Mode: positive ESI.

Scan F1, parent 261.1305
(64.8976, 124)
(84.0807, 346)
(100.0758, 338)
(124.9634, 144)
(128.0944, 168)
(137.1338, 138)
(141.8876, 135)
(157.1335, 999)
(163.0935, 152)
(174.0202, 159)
By mass alone: 157.1335 C8H17N2O+, 100.0758 C5H10NO+, 84.0807 C5H10N+. Commonly read as 84.0807 (lysine or pipecolate immonium), though other structures fit. Formula: undetermined. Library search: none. The spectrum may be mixed. It comes off at 9.5 min. CE 50.

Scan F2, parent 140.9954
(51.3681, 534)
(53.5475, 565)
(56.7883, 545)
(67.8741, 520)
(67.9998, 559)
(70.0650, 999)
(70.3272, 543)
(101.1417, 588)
Likely inorganic or metal-containing ion. This scan alone may not settle the call. The spectrum may be mixed. It comes off at 9.5 min. CE 50.

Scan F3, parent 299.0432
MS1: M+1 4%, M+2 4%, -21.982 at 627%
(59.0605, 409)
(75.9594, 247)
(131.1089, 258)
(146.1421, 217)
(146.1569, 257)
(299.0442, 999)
Best ion formula, uncertain: C8H17KN2NaO4S+. Another ion of the same compound would help confirm this. It comes off at 9.5 min. CE 50.

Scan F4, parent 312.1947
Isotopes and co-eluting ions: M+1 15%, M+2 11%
(74.0963, 999) <C4H12N+>
(76.9869, 136)
(155.2357, 130)
(239.1072, 537) <C16H15O2+>
Best ion formula, uncertain: C20H26NO2+. This scan alone may not settle the call. It comes off at 9.6 min. CE 50.
Chance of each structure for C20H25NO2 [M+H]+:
4-(diethylamino)-2,2-diphenylbutanoic acid, CCN(CC)CCC(C(=O)O)(c1ccccc1)c1ccccc1: 12%
something else: 88%

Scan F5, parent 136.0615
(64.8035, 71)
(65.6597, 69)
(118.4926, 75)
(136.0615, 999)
Ion formula C5H6N5+; adduct and structure open. This scan alone may not settle the call. It comes off at 9.6 min. CE 50.

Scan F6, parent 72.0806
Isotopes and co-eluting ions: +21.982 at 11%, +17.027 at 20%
(42.5195, 65)
(44.0494, 132) <C2H6N+>
(55.0541, 350) <C4H7+>
(57.0572, 102)
(72.0807, 999) <C4H10N+ precursor>
C4H10N+; most likely C4H9N as [M+H]+. No structure assigned. It comes off at 9.6 min. CE 50.
Chance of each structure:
Pyrrolidine, C1CCNC1 as [M+H]+: 21%
1-amino-2-methylpropan-2-ol, CC(C)(O)CN as [M+H-H2O]+: 5%
something else: 74%

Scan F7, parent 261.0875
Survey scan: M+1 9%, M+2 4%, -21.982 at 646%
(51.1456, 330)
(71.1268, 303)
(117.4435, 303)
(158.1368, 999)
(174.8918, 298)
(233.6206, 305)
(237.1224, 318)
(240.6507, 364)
Best ion formula, uncertain: C8H18N2NaO4S+. This scan alone may not settle the call. Some main peaks are unassigned, so the spectrum may be mixed. It comes off at 9.6 min. CE 50.

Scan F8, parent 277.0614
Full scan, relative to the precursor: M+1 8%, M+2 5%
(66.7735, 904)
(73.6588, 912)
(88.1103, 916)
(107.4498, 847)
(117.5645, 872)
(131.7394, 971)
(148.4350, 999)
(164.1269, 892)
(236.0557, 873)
Ion formula C8H18KN2O4S+; adduct and structure open. Another ion of the same compound would help confirm this. Some main peaks are unassigned, so the spectrum may be mixed. It comes off at 9.6 min. CE 50.

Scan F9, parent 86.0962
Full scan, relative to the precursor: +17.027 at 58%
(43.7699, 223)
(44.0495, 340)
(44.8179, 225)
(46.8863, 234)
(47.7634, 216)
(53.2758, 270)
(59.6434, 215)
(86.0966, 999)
Ion formula C5H12N+; adduct and structure open. This scan alone may not settle the call. It comes off at 9.6 min. CE 50.

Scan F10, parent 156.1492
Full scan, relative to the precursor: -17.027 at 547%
(44.0491, 307) <C2H6N+>
(66.0831, 322)
(91.7969, 293)
(111.2905, 322)
(113.1075, 999) <C6H13N2+>
(133.2300, 317)
C8H18N3+; most likely C8H17N3 as [M+H]+. No structure assigned. It comes off at 9.6 min. CE 50.

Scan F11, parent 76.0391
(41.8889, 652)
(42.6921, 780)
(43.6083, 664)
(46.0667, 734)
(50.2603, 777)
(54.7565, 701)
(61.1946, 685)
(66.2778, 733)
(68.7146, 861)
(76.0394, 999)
Best ion formula, uncertain: C2H6NO2+. This scan alone may not settle the call. Some main peaks are unassigned, so the spectrum may be mixed. It comes off at 9.6 min. CE 50.

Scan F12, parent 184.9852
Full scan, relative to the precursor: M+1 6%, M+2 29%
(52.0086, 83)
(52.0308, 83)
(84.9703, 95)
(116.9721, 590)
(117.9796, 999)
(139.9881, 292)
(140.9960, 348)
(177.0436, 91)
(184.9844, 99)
Likely inorganic or metal-containing ion. It comes off at 9.6 min. CE 50.

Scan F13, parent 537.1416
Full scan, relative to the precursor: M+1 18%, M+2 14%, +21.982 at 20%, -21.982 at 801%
(159.3087, 77)
(297.0215, 406)
(299.0197, 999) <C7H16KO8S+>
(353.1518, 89)
Best ion formula, uncertain: C16H35KN4NaO8S2+. Another ion of the same compound would help confirm this. It comes off at 9.6 min. CE 50.

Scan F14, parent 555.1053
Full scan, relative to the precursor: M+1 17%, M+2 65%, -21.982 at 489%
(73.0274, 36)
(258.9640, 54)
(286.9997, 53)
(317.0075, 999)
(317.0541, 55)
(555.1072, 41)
Formula: undetermined. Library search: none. It comes off at 9.6 min. CE 50.

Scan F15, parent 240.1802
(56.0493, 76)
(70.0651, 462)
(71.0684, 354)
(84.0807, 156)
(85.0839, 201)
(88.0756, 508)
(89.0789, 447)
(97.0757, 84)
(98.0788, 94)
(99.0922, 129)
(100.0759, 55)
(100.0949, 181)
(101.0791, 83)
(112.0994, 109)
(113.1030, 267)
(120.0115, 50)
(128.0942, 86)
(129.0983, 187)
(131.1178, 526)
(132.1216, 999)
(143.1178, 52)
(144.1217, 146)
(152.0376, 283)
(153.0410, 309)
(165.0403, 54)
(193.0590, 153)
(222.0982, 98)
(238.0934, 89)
By mass alone: 143.1178 C7H15N2O+, 131.1178 C6H15N2O+, 97.0757 C5H9N2+. Formula: undetermined. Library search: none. The spectrum may be mixed. It comes off at 9.6 min. CE 50.

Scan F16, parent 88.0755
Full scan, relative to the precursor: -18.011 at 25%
(43.0178, 297) <C2H3O+>
(43.2807, 94)
(70.0651, 666) <C4H8N+>
(70.5759, 88)
(75.3057, 89)
(88.0756, 999) <C4H10NO+ precursor>
Ion formula C4H10NO+; adduct and structure open. May be an in-source fragment. It comes off at 9.6 min. CE 50.

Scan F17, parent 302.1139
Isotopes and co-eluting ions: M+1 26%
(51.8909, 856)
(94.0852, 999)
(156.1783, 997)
Ion formula C10H21N3NaO4S+; adduct and structure open. Another ion of the same compound would help confirm this. Some main peaks are unassigned, so the spectrum may be mixed. It comes off at 9.6 min. CE 50.

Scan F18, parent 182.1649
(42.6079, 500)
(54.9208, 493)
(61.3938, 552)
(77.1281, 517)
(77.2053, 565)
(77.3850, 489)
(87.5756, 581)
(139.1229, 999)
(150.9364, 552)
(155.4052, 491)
C10H20N3+; most likely C10H19N3 as [M+H]+. No structure assigned. Some main peaks are unassigned, so the spectrum may be mixed. It comes off at 9.6 min. CE 50.

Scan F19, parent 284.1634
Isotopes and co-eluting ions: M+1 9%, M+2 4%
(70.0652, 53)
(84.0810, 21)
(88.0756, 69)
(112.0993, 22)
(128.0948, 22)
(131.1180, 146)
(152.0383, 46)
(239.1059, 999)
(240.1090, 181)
Neutral losses: C2H7N to 239.1059. Tentative formulas, best first: C10H26N3O4S+, score 0.63; C18H22NO2+, score 0.37. Top candidate: [M+H]+ of C10H25N3O4S. Assuming C10H26N3O4S+: assigned ions: 239.1059 C8H19N2O4S+, 152.0383 C4H10NO3S+, 131.1180 C6H15N2O+, 88.0756 C4H10NO+, 70.0652 C4H8N+. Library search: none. It comes off at 9.6 min. CE 50.

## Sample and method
Acquired on: Thermo Orbitrap Exploris 240
Run type: pooled QC
Sample: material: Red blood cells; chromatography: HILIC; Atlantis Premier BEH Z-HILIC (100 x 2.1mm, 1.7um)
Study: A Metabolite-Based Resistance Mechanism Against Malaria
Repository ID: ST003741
